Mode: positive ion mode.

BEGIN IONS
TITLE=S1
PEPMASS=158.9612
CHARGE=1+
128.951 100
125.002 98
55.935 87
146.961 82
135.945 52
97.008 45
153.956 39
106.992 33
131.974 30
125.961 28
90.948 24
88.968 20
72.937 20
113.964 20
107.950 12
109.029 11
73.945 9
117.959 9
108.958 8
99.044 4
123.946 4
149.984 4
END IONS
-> Reads as inorganic or metal-containing ion. (p = 0.80). It comes off at 252 s.

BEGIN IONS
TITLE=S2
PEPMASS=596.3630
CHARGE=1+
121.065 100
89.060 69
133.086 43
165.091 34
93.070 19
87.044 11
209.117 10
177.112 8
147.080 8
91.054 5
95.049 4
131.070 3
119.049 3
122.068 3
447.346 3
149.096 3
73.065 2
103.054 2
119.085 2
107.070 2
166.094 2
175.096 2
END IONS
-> Likely OCCOCCOCCOCCOCCOCCOCCOCCOCCOCCOCCOc1ccccc1 (C28H50O12, [M+NH4]+). Class: Phenol ethers. (p = 0.77). It comes off at 253 s.
Chance of each structure for C28H50O12 [M+NH4]+: OCCOCCOCCOCCOCCOCCOCCOCCOCCOCCOCCOc1ccccc1: 77% | not listed: 23%
Assigned peaks: 209.117 C12H17O3+ (piece *CCOCCOCCOc1ccccc1) | 177.112 C8H17O4+ (piece *CCOCCOCCOCCO) | 165.091 C10H13O2+ (piece *CCOCCOc1ccccc1) | 147.080 C10H11O+ | 133.086 C6H13O3+ (piece *CCOCCOCCO) | 121.065 C8H9O+ (piece *CCOc1ccccc1) | 95.049 C6H7O+ (piece *Oc1ccccc1) | 93.070 C7H9+ | 91.054 C7H7+ | 89.060 C4H9O2+ (piece *CCOCCO) | 87.044 C4H7O2+

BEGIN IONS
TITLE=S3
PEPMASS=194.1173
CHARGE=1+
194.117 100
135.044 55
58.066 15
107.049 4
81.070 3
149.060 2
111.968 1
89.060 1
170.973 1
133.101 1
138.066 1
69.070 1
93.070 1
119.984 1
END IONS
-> [M]+ of C11H16NO2; best candidate, uncertain: (4-carboxyphenyl)methyl-trimethylazanium, C[N+](C)(C)Cc1ccc(C(=O)O)cc1. (p = 0.57). It comes off at 254 s.
Chance of each structure for C11H16NO2 [M]+: (4-carboxyphenyl)methyl-trimethylazanium, C[N+](C)(C)Cc1ccc(C(=O)O)cc1: 57% | (3-carboxyphenyl)methyl-trimethylazanium, C[N+](C)(C)Cc1cccc(C(=O)O)c1: 6% | not listed: 37%
Assigned peaks: 194.117 precursor | 135.044 C8H7O2+ (loss of C3H9N) | 107.049 C7H7O+ (loss of C4H9NO) | 81.070 C6H9+ | 58.066 C3H8N+

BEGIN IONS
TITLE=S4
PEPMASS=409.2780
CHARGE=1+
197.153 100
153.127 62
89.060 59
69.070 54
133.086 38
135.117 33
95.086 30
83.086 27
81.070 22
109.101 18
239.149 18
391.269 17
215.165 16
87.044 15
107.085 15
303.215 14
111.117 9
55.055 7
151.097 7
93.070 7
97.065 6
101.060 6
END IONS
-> Tentatively CCCCCCCC(=O)OCCOCCOCCOCCOCCOCCO or a related isomer (C20H40O8, [M+H]+). Class: Fatty Acyls. (p = 0.50). It comes off at 254 s.
Assigned peaks: 391.269 C20H39O7+ (loss of H2O) | 303.215 C16H31O5+ | 239.149 C10H23O6+ | 215.165 C12H23O3+ | 197.153 C12H21O2+ | 153.127 C10H17O+ | 151.097 C6H15O4+ | 135.117 C10H15+ | 133.086 C6H13O3+ | 111.117 C8H15+ | 109.101 C8H13+ | 107.085 C8H11+ | 101.060 C5H9O2+ | 97.065 C6H9O+ | 95.086 C7H11+ | 93.070 C7H9+ | 89.060 C4H9O2+ | 87.044 C4H7O2+ | 83.086 C6H11+ | 81.070 C6H9+ | 69.070 C5H9+ | 55.055 C4H7+

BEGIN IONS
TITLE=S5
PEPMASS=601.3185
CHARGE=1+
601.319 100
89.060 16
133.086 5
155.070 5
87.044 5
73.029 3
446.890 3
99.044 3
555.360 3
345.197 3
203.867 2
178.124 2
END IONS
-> [M+Na]+ of C28H50O12; best candidate, uncertain: OCCOCCOCCOCCOCCOCCOCCOCCOCCOCCOCCOc1ccccc1. Class: Phenol ethers. Another ion of the same compound would help confirm this. (p = 0.62). It comes off at 255 s.
Assigned peaks: 601.319 precursor | 155.070 C8H11O3+ | 133.086 C6H13O3+ | 99.044 C5H7O2+ | 89.060 C4H9O2+ | 87.044 C4H7O2+ | 73.029 C3H5O2+

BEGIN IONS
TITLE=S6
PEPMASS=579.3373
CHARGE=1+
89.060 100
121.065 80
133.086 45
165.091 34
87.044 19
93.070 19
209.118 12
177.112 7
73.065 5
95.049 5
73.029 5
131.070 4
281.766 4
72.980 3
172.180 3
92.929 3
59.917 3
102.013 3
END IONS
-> [M+H]+ of C28H50O12; best candidate, uncertain: OCCOCCOCCOCCOCCOCCOCCOCCOCCOCCOCCOc1ccccc1. Class: Phenol ethers. (p = 0.67). It comes off at 255 s.
Chance of each structure for C28H50O12 [M+H]+: OCCOCCOCCOCCOCCOCCOCCOCCOCCOCCOCCOc1ccccc1: 67% | not listed: 33%
Assigned peaks: 209.118 C12H17O3+ | 177.112 C8H17O4+ | 165.091 C10H13O2+ | 133.086 C6H13O3+ | 121.065 C8H9O+ | 95.049 C6H7O+ | 93.070 C7H9+ | 89.060 C4H9O2+ | 87.044 C4H7O2+ | 73.065 C4H9O+ | 73.029 C3H5O2+

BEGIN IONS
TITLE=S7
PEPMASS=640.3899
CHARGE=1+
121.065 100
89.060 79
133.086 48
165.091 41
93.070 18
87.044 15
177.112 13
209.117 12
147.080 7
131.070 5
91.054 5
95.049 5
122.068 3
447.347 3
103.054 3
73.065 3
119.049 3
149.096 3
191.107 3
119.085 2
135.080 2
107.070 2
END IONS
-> Likely OCCOCCOCCOCCOCCOCCOCCOCCOCCOCCOCCOCCOc1ccccc1 (C30H54O13, [M+NH4]+). Class: Phenol ethers. (p = 0.75). It comes off at 257 s.
Chance of each structure for C30H54O13 [M+NH4]+: OCCOCCOCCOCCOCCOCCOCCOCCOCCOCCOCCOCCOc1ccccc1: 75% | not listed: 25%
Assigned peaks: 209.117 C12H17O3+ (piece *CCOCCOCCOc1ccccc1) | 177.112 C8H17O4+ (piece *CCOCCOCCOCCO) | 165.091 C10H13O2+ (piece *CCOCCOc1ccccc1) | 147.080 C10H11O+ | 133.086 C6H13O3+ (piece *CCOCCOCCO) | 131.070 C6H11O3+ | 121.065 C8H9O+ (piece *CCOc1ccccc1) | 95.049 C6H7O+ (piece *Oc1ccccc1) | 93.070 C7H9+ | 91.054 C7H7+ | 89.060 C4H9O2+ (piece *CCOCCO) | 87.044 C4H7O2+

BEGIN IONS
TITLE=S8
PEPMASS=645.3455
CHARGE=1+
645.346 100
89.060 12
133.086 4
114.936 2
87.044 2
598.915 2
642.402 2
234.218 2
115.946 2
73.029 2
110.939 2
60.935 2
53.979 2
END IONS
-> [M+Na]+ of C30H54O13; best candidate, uncertain: OCCOCCOCCOCCOCCOCCOCCOCCOCCOCCOCCOCCOc1ccccc1. Class: Phenol ethers. Another ion of the same compound would help confirm this. (p = 0.66). It comes off at 257 s.
Assigned peaks: 645.346 precursor | 133.086 C6H13O3+ | 89.060 C4H9O2+ | 87.044 C4H7O2+ | 73.029 C3H5O2+

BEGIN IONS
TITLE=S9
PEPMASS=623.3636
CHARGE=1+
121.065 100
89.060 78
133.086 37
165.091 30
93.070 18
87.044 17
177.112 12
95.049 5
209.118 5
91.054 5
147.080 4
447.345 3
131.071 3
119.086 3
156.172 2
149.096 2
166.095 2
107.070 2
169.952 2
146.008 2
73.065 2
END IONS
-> Likely OCCOCCOCCOCCOCCOCCOCCOCCOCCOCCOCCOCCOc1ccccc1 (C30H54O13, [M+H]+). Class: Phenol ethers. (p = 0.72). It comes off at 257 s.
Chance of each structure for C30H54O13 [M+H]+: OCCOCCOCCOCCOCCOCCOCCOCCOCCOCCOCCOCCOc1ccccc1: 72% | not listed: 28%
Assigned peaks: 209.118 C12H17O3+ (piece *CCOCCOCCOc1ccccc1) | 177.112 C8H17O4+ (piece *CCOCCOCCOCCO) | 165.091 C10H13O2+ (piece *CCOCCOc1ccccc1) | 147.080 C10H11O+ | 133.086 C6H13O3+ (piece *CCOCCOCCO) | 121.065 C8H9O+ (piece *CCOc1ccccc1) | 95.049 C6H7O+ (piece *Oc1ccccc1) | 93.070 C7H9+ | 91.054 C7H7+ | 89.060 C4H9O2+ (piece *CCOCCO) | 87.044 C4H7O2+

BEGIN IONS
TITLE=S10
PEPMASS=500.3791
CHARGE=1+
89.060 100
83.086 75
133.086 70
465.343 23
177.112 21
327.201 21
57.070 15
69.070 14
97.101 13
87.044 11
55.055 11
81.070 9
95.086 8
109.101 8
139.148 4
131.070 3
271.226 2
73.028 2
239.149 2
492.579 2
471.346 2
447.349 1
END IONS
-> Ion C24H54NO9+, likely [M+NH4]+ of C24H50O9; structure open. Class: Organooxygen compounds. (p = 1.00). It comes off at 258 s.
Chance of each structure for C24H50O9 [M+NH4]+: CCCCCCCCC(O)COCCOCCOCCOCCOCCOCCOCCO: 23% | OCCCCCCCCCCOCCOCCOCCOCCOCCOCCOCCO (in silico): 6% | not listed: 71%
Assigned peaks: 465.343 C24H49O8+ (loss of H2O + NH3) | 327.201 C14H31O8+ | 177.112 C8H17O4+ | 133.086 C6H13O3+ | 109.101 C8H13+ | 97.101 C7H13+ | 95.086 C7H11+ | 89.060 C4H9O2+ | 87.044 C4H7O2+ | 83.086 C6H11+ | 81.070 C6H9+ | 69.070 C5H9+ | 57.070 C4H9+ | 55.055 C4H7+

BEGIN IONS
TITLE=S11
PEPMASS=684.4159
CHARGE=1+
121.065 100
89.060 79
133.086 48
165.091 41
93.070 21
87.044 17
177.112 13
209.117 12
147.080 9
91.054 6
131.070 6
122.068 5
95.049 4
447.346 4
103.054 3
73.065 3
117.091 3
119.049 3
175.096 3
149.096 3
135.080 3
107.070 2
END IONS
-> [M+NH4]+ of C32H58O14; best candidate, uncertain: OCCOCCOCCOCCOCCOCCOCCOCCOCCOCCOCCOCCOCCOc1ccccc1. Class: Phenol ethers. (p = 0.61). It comes off at 260 s.
Chance of each structure for C32H58O14 [M+NH4]+: OCCOCCOCCOCCOCCOCCOCCOCCOCCOCCOCCOCCOCCOc1ccccc1: 61% | not listed: 39%
Assigned peaks: 209.117 C12H17O3+ | 177.112 C8H17O4+ | 165.091 C10H13O2+ | 147.080 C10H11O+ | 133.086 C6H13O3+ | 131.070 C6H11O3+ | 121.065 C8H9O+ | 95.049 C6H7O+ | 93.070 C7H9+ | 91.054 C7H7+ | 89.060 C4H9O2+ | 87.044 C4H7O2+

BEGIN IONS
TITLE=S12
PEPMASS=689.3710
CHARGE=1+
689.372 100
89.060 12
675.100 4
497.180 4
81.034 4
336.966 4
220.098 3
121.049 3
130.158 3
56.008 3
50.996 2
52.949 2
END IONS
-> The ion is C32H58NaO14+. Another ion of the same compound would help confirm this. It comes off at 260 s.

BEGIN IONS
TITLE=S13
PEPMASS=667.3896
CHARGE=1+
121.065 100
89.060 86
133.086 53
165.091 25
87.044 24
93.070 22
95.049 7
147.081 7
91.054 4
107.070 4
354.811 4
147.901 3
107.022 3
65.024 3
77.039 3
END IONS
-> Likely OCCOCCOCCOCCOCCOCCOCCOCCOCCOCCOCCOCCOCCOc1ccccc1 (C32H58O14, [M+H]+). Class: Phenol ethers. (p = 0.72). It comes off at 260 s.
Chance of each structure for C32H58O14 [M+H]+: OCCOCCOCCOCCOCCOCCOCCOCCOCCOCCOCCOCCOCCOc1ccccc1: 72% | not listed: 28%
Assigned peaks: 165.091 C10H13O2+ (piece *CCOCCOc1ccccc1) | 147.081 C10H11O+ | 133.086 C6H13O3+ (piece *CCOCCOCCO) | 121.065 C8H9O+ (piece *CCOc1ccccc1) | 107.070 C4H11O3+ (piece *OCCOCCO) | 95.049 C6H7O+ (piece *Oc1ccccc1) | 93.070 C7H9+ | 91.054 C7H7+ | 89.060 C4H9O2+ (piece *CCOCCO) | 87.044 C4H7O2+

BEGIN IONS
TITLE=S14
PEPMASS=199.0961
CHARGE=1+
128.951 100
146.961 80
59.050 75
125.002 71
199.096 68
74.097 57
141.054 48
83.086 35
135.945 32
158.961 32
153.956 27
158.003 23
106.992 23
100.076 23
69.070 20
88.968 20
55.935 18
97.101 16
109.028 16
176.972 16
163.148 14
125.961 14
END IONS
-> Tentative composition C10H15O4+. Another ion of the same compound would help confirm this. Much of the strong signal is not assigned to this ion. It comes off at 260 s.

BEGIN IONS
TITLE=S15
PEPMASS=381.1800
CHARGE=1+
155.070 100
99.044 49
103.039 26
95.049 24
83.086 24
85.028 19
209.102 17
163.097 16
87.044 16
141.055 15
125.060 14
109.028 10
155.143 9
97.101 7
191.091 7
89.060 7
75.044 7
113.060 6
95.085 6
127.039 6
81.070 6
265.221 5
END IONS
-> By mass alone: 155.070 C8H11O3+, 141.055 C7H9O3+, 127.039 C6H7O3+, 125.060 C7H9O2+, 113.060 C6H9O2+, 103.039 C4H7O3+, 97.101 C7H13+, 95.085 C7H11+, 95.049 C6H7O+, 89.060 C4H9O2+, 87.044 C4H7O2+, 85.028 C4H5O2+, 83.086 C6H11+, 81.070 C6H9+, 75.044 C3H7O2+. No formula scored well. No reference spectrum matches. It comes off at 261 s.

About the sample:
Source: Homo sapiens
Mass spectrometer: Q Exactive
Preparation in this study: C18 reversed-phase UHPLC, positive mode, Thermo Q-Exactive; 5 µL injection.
Sample: time: 10:00; method: C18 reversed-phase, positive mode, Q Exactive
Dataset: SEED - - part 1 Jan 2018
Keywords: SEED, Human
Repository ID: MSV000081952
